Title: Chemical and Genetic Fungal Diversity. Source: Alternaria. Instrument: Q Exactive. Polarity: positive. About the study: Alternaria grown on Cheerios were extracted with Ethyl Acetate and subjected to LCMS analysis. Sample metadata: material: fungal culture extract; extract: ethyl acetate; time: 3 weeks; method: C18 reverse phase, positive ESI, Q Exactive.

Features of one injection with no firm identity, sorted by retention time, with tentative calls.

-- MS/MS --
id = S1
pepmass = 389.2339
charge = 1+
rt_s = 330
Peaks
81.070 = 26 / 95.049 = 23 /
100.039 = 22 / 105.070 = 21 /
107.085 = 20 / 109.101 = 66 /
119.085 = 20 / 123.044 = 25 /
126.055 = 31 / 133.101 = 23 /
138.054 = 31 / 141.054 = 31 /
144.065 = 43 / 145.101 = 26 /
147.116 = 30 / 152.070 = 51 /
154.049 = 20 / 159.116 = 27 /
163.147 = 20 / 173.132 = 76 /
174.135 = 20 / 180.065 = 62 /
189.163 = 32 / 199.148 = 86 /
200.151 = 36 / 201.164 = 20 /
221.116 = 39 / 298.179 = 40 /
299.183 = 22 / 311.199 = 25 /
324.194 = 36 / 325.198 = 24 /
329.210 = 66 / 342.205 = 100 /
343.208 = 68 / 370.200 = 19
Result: Low-mass fragments fit 173.132 C13H17+, 163.147 C12H19+, 159.116 C12H15+, 154.049 C7H8NO3+, 152.070 C8H10NO2+, 147.116 C11H15+, 145.101 C11H13+, 144.065 C6H10NO3+, 141.054 C7H9O3+, 138.054 C7H8NO2+, 133.101 C10H13+, 126.055 C6H8NO2+, 123.044 C7H7O2+, 119.085 C9H11+, 109.101 C8H13+, 107.085 C8H11+, 105.070 C8H9+, 100.039 C4H6NO2+, 95.049 C6H7O+, 81.070 C6H9+. Formula: undetermined. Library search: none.

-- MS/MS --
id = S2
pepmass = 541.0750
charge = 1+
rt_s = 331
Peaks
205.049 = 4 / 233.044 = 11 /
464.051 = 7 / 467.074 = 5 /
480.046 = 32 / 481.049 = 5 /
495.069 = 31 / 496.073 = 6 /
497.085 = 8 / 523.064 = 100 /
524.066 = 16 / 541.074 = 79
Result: Likely formula C29H16O11 ([M+H]+, ion C29H17O11+). Confidence 0.80.
Assigned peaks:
- 467.074: C27H15O8+ (C2H2O3 lost)
- 495.069: C28H15O9+ (CH2O2 lost)
- 497.085: C28H17O9+ (CO2 lost)
- 523.064: C29H15O10+ (H2O lost)
- 541.074: C29H17O11+ precursor

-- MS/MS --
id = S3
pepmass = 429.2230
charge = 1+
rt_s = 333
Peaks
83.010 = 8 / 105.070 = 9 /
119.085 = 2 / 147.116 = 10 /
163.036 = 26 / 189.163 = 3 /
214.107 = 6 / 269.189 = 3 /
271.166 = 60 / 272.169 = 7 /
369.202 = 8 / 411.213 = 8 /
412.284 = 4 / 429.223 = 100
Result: Likely formula C23H34O6 ([M+Na]+, ion C23H34NaO6+). Confidence 0.81.
Assigned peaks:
- 83.010: C2H4NaO2+
- 105.070: C8H9+
- 119.085: C9H11+
- 147.116: C11H15+
- 163.036: C7H8NaO3+
- 189.163: C14H21+
- 269.189: C19H25O+
- 271.166: C16H24NaO2+
- 369.202: C21H30NaO4+ (C2H4O2 lost)
- 411.213: C23H32NaO5+ (H2O lost)
- 429.223: C23H34NaO6+ precursor

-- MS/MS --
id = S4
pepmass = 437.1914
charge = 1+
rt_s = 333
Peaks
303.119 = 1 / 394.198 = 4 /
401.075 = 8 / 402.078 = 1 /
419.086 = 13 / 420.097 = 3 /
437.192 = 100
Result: Tentative composition C24H30NaO6+. This scan alone may not settle the call.

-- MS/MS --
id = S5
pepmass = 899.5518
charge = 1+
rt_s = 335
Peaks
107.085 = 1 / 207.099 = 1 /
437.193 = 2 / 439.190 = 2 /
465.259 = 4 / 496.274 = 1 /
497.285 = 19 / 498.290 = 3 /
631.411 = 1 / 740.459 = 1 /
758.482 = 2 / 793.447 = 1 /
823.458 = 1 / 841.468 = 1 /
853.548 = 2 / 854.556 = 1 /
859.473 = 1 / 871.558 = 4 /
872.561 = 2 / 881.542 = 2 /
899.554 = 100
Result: Neutral losses: CO to 871.558, CH2O2 to 853.548. Formula: undetermined. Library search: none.

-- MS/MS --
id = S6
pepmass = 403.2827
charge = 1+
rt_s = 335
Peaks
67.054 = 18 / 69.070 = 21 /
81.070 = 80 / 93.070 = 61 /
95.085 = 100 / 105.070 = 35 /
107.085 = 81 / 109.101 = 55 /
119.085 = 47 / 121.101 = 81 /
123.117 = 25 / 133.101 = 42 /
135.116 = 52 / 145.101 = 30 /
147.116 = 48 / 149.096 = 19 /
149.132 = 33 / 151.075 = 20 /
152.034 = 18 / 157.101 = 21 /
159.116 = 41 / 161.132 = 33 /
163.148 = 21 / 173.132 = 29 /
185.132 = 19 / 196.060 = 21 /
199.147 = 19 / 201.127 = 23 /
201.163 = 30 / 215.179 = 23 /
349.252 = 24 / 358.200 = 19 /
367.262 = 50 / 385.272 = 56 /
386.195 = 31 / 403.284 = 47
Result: [M+H]+ of C25H38O4; best candidate, uncertain: terpestacin, CC1=CCC2(C)C(=O)C(O)=C(C(C)CO)C2CC=C(C)C(O)CCC(C)=CCC1. Confidence 0.51.
Structure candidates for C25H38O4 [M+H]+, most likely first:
- terpestacin, CC1=CCC2(C)C(=O)C(O)=C(C(C)CO)C2CC=C(C)C(O)CCC(C)=CCC1: 0.51
- none of these: 0.49
Assigned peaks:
- 67.054: C5H7+
- 69.070: C5H9+
- 81.070: C6H9+
- 93.070: C7H9+
- 95.085: C7H11+
- 105.070: C8H9+
- 107.085: C8H11+
- 109.101: C8H13+
- 119.085: C9H11+
- 121.101: C9H13+
- 123.117: C9H15+
- 133.101: C10H13+
- 135.116: C10H15+
- 145.101: C11H13+
- 147.116: C11H15+
- 149.096: C10H13O+
- 149.132: C11H17+
- 151.075: C9H11O2+
- 157.101: C12H13+
- 159.116: C12H15+
- 161.132: C12H17+
- 163.148: C12H19+
- 173.132: C13H17+
- 185.132: C14H17+
- 199.147: C15H19+
- 201.127: C14H17O+
- 201.163: C15H21+
- 215.179: C16H23+
- 349.252: C25H33O+ (3 H2O lost)
- 367.262: C25H35O2+ (2 H2O lost)
- 385.272: C25H37O3+ (H2O lost)
- 403.284: C25H39O4+ precursor

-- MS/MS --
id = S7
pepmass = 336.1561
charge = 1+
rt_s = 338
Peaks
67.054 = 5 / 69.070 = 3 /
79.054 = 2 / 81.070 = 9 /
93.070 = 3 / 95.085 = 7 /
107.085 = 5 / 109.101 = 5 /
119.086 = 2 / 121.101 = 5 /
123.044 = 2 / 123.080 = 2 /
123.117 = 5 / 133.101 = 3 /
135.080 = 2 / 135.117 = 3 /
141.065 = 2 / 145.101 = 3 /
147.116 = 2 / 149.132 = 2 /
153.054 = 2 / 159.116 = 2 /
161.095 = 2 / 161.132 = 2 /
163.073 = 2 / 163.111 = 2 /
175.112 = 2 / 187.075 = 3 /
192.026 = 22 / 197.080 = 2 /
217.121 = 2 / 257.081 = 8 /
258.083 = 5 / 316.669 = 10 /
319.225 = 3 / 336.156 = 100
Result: Low-mass fragments fit 163.111 C11H15O+, 161.132 C12H17+, 159.116 C12H15+, 153.054 C8H9O3+, 149.132 C11H17+, 147.116 C11H15+, 145.101 C11H13+, 141.065 C6H9N2O2+, 135.117 C10H15+, 135.080 C9H11O+, 133.101 C10H13+, 123.117 C9H15+, 123.080 C8H11O+, 123.044 C7H7O2+, 121.101 C9H13+, 119.086 C9H11+, 109.101 C8H13+, 107.085 C8H11+, 95.085 C7H11+, 93.070 C7H9+, 81.070 C6H9+, 79.054 C6H7+, 69.070 C5H9+, 67.054 C5H7+. Formula: undetermined. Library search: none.

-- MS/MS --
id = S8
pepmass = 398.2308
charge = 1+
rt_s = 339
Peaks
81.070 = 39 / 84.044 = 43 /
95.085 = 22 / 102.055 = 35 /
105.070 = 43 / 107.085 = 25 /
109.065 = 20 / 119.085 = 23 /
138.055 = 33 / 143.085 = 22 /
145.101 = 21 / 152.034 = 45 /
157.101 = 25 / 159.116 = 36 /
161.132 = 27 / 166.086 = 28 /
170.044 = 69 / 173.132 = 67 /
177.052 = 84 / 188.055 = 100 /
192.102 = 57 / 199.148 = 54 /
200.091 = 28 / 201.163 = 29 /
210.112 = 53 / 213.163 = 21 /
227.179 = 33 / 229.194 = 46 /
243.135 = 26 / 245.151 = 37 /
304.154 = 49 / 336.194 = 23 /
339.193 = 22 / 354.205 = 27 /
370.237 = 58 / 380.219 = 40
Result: Neutral losses: H2O to 380.219, CO to 370.237. Low-mass fragments fit 173.132 C13H17+, 170.044 C7H8NO4+, 161.132 C12H17+, 159.116 C12H15+, 157.101 C12H13+, 145.101 C11H13+, 143.085 C11H11+, 138.055 C7H8NO2+, 119.085 C9H11+, 109.065 C7H9O+, 107.085 C8H11+, 105.070 C8H9+, 102.055 C4H8NO2+, 95.085 C7H11+, 84.044 C4H6NO+, 81.070 C6H9+. Formula: undetermined. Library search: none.
